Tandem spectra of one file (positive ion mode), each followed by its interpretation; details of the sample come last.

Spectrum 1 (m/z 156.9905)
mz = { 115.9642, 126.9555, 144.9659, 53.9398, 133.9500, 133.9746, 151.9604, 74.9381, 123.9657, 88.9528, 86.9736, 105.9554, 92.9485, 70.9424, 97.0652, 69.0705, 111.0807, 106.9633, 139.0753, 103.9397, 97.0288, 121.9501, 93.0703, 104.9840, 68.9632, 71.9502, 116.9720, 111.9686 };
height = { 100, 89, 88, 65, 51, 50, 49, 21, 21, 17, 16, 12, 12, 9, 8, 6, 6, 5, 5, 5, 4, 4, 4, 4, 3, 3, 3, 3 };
Likely inorganic or metal-containing ion. Retention 0.4 min.

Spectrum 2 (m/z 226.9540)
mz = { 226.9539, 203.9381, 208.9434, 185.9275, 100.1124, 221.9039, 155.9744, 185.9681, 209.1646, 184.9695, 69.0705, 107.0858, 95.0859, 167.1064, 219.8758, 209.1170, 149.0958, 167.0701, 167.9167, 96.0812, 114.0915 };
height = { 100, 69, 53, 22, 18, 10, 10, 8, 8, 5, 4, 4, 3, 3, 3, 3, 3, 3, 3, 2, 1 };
Likely inorganic or metal-containing ion. A better scan would help confirm this. Retention 0.4 min.

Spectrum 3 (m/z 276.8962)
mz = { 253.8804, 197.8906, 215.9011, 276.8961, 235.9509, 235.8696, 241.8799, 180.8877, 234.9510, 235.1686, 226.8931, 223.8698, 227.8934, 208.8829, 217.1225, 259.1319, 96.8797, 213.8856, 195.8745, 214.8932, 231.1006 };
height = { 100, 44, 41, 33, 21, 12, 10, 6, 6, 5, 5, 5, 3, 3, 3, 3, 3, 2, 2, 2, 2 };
Likely inorganic or metal-containing ion. Retention 0.4 min.

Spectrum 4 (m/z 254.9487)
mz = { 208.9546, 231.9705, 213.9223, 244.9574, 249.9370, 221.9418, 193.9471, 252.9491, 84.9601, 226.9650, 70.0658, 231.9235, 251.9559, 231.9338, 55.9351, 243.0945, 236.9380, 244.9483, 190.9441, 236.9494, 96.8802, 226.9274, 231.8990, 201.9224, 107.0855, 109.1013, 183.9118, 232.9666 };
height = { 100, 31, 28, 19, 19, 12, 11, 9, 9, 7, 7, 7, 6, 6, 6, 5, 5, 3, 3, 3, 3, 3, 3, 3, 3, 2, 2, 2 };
Likely inorganic or metal-containing ion. Retention 0.5 min.

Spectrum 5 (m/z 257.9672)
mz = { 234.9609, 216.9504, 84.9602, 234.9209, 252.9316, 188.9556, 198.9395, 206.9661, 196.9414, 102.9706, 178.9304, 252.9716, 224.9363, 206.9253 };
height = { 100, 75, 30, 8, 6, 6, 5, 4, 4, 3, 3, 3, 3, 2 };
Likely inorganic or metal-containing ion. Retention 0.5 min.

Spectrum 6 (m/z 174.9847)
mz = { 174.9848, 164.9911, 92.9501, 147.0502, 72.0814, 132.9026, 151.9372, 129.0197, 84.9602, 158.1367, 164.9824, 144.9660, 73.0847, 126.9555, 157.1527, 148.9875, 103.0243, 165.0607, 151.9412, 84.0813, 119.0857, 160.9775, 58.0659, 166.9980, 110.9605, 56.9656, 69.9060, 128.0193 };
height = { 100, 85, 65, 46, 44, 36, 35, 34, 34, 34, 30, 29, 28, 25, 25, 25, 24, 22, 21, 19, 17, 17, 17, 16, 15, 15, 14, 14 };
No confident formula. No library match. Retention 0.5 min.

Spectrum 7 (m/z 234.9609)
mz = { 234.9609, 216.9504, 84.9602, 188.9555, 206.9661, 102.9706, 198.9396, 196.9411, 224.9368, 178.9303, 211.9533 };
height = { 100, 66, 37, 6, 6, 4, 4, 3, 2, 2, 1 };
Likely inorganic or metal-containing ion. Retention 0.5 min.

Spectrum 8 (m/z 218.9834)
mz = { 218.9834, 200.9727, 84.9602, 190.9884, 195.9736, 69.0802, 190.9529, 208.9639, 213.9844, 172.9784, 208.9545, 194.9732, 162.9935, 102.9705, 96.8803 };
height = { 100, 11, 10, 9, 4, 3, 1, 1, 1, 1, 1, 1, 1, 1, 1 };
Likely inorganic or metal-containing ion. Retention 0.5 min.

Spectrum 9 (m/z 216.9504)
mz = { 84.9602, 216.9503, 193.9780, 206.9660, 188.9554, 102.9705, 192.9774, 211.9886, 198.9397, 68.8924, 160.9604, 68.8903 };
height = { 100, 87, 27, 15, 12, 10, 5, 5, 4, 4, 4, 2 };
Likely inorganic or metal-containing ion. Retention 0.5 min.

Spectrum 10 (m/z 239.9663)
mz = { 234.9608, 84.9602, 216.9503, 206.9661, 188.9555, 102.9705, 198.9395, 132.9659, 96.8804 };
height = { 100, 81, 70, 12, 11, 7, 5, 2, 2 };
Likely inorganic or metal-containing ion. Retention 0.5 min.

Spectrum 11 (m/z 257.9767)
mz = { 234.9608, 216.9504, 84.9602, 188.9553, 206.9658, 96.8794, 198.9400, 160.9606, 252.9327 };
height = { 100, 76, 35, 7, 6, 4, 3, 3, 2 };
Likely inorganic or metal-containing ion. Retention 0.5 min.

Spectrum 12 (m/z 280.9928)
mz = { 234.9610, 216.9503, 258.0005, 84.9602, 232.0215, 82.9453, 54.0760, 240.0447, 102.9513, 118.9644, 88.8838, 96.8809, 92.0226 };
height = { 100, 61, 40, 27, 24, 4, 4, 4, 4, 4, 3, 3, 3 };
Likely inorganic or metal-containing ion. Retention 0.5 min.

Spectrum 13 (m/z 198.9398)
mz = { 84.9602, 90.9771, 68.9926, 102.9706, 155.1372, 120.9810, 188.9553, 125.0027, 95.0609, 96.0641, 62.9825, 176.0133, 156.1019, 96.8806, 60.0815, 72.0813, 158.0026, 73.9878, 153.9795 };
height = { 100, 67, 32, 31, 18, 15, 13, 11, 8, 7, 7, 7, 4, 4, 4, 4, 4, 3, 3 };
Likely inorganic or metal-containing ion. Retention 0.5 min.

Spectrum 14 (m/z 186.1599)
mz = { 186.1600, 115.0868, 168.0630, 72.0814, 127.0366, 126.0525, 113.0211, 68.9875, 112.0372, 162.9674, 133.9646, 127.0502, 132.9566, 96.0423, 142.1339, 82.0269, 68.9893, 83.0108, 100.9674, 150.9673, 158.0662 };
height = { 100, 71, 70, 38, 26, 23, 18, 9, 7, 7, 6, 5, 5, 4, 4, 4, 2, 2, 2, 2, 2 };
Small ions: 142.1339 C7H16N3+, 115.0868 C5H11N2O+. No confident formula. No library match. Retention 0.6 min.

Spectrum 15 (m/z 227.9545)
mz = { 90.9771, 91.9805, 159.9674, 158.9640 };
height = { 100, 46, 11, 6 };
Likely inorganic or metal-containing ion. Retention 0.6 min.

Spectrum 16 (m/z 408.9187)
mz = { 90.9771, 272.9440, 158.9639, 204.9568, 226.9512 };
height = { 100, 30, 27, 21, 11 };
Likely inorganic or metal-containing ion. Retention 0.6 min.

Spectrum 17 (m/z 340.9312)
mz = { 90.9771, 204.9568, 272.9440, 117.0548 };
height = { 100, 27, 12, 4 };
Likely inorganic or metal-containing ion. Retention 0.6 min.

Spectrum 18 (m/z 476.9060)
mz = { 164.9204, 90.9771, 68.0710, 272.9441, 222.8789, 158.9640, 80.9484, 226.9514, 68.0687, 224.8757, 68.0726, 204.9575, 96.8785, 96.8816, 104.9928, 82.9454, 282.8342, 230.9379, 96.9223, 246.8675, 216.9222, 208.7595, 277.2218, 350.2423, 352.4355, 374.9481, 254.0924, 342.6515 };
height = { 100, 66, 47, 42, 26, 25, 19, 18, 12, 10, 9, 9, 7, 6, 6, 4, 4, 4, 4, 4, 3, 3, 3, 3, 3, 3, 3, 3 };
Likely inorganic or metal-containing ion. Retention 0.6 min.

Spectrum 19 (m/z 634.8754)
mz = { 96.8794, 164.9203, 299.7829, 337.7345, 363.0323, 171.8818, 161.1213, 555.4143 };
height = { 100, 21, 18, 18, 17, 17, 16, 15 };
Likely inorganic or metal-containing ion. Retention 0.6 min.

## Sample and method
Source given for the study: environmental samples
Study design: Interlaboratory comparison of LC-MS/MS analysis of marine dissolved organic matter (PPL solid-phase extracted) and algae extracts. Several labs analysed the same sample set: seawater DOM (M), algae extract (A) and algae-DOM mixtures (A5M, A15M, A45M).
Extract: PPL solid-phase extraction
Method: laboratory 9
Material: algae extract 45% in marine DOM
Study: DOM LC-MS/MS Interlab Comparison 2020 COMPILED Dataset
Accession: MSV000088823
